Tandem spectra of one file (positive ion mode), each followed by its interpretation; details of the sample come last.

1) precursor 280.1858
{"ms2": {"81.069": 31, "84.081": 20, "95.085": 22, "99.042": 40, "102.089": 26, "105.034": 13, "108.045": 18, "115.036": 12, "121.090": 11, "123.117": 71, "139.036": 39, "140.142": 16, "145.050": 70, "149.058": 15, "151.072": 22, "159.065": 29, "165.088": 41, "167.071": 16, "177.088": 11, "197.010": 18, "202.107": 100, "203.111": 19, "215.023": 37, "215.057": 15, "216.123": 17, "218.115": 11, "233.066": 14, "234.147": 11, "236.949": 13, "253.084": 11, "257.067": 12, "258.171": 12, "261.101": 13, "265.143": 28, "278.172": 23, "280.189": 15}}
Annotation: Fragments with one fitting formula: 140.142 C9H18N+, 84.081 C5H10N+. Commonly read as 84.081 (lysine or pipecolate immonium), though other structures fit. No formula scored well. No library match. Elutes at 190 s.

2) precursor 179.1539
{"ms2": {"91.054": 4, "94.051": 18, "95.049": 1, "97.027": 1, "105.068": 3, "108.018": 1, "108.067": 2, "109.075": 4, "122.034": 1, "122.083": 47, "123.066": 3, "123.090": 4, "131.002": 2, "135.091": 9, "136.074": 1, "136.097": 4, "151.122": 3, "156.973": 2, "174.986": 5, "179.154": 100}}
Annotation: Likely formula C11H18N2 ([M+H]+, ion C11H19N2+). Confidence 0.86. Elutes at 192 s.
Annotated peaks: 179.154 C11H19N2+ (precursor) | 151.122 C9H15N2+ | 135.091 C8H11N2+ | 123.090 C7H11N2+ | 109.075 C6H9N2+ | 91.054 C7H7+

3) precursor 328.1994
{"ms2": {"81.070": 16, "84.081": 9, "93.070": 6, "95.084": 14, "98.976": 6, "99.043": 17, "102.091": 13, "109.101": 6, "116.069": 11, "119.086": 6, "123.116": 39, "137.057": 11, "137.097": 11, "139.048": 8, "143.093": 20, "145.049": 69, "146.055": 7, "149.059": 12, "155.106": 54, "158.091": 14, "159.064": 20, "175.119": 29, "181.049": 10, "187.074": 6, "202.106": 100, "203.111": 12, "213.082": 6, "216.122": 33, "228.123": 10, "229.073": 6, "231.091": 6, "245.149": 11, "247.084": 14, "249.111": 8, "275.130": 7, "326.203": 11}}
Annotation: Fragments with one fitting formula: 116.069 C5H10NO2+, 84.081 C5H10N+. No formula scored well. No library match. Elutes at 196 s.

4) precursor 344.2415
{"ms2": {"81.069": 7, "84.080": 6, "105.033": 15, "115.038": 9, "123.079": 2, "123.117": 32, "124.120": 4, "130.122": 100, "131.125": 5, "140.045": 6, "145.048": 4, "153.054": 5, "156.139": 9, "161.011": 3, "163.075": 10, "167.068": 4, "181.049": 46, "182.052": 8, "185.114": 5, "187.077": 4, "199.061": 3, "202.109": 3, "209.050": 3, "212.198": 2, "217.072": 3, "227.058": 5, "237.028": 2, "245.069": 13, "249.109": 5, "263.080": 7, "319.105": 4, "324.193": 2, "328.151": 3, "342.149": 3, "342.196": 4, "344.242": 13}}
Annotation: Best ion formula, uncertain: C18H34NO5+. This spectrum alone may not be enough to confirm it. Confidence 0.59. Elutes at 198 s.
Annotated peaks: 344.242 C18H34NO5+ (precursor) | 181.049 C9H9O4+ | 163.075 C10H11O2+ | 156.139 C9H18NO+ | 153.054 C8H9O3+ | 145.048 C6H9O4+ | 123.117 C9H15+ | 115.038 C5H7O3+ | 105.033 C7H5O+ | 81.069 C6H9+

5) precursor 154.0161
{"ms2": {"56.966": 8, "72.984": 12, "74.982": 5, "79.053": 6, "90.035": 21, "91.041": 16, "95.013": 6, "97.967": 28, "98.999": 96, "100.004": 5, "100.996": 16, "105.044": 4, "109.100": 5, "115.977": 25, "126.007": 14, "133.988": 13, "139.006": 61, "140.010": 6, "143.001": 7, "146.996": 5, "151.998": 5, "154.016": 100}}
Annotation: Tentatively 5-Chlorobenzotriazole, Clc1ccc2n[nH]nc2c1 (C6H4ClN3, [M+H]+). Elutes at 209 s.

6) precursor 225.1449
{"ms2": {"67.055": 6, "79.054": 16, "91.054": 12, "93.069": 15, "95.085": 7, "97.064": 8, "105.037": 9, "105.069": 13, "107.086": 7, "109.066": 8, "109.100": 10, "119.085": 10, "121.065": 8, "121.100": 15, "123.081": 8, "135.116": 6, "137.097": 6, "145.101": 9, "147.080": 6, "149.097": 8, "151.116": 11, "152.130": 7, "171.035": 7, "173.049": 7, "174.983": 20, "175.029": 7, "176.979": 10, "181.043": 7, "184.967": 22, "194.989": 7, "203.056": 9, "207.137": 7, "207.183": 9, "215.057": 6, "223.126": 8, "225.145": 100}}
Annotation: Fragments with one fitting formula: 107.086 C8H11+, 67.055 C5H7+. No formula scored well. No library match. Elutes at 219 s.

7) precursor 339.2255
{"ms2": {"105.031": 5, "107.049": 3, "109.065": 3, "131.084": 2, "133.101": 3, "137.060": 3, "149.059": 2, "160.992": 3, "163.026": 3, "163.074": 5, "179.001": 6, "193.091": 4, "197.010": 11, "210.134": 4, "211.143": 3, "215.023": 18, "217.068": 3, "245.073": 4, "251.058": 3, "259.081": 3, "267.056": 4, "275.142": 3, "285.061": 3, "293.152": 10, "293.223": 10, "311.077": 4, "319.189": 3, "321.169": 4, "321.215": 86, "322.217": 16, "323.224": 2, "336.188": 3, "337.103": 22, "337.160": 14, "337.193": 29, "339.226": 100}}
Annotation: Precursor loses H2O to 321.215, CH2O2 to 293.223. No formula scored well. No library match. Elutes at 234 s.

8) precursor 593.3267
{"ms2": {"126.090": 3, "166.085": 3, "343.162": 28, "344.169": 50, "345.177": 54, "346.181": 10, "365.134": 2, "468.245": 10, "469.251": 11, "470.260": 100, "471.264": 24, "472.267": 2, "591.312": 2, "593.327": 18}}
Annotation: Likely formula C33H44N4O6 ([M+H]+, ion C33H45N4O6+). Class: Tetrapyrroles and derivatives. This scan alone may not settle the call. Confidence 0.80. Elutes at 246 s.
Annotated peaks: 470.260 C27H36NO6+ | 469.251 C30H33N2O3+ | 468.245 C26H34N3O5+ | 345.177 C14H25N4O6+
Ranked candidates for C33H44N4O6 [M+H]+: CCC1=C(C)C(=O)NC1CC1=NC(=Cc2[nH]c(CC3NC(=O)C(CC)C3C)c(C)c2CCC(=O)O)C(CCC(=O)O)=C1C (in silico), p=0.10 | CCC=C(C)C(Cc1[nH]c(C=C2N=C(CC3NC(=O)C(C)=C3CC)C(C)=C2CCC(=O)O)c(CCC(=O)O)c1C)NC=O, p=0.03 | something else, p=0.87

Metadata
Organism: Homo sapiens
Mass spectrometer: impact
Run details: method: C18 reverse phase, positive ESI, Bruker Maxis Impact; material: feces; clinical group: healthy; extract: methanol-water (1:1)
Dataset: SEED Grants - - Fecal
Tags: GNPS, SEED Grants, Metabolomics, Fecal
Repository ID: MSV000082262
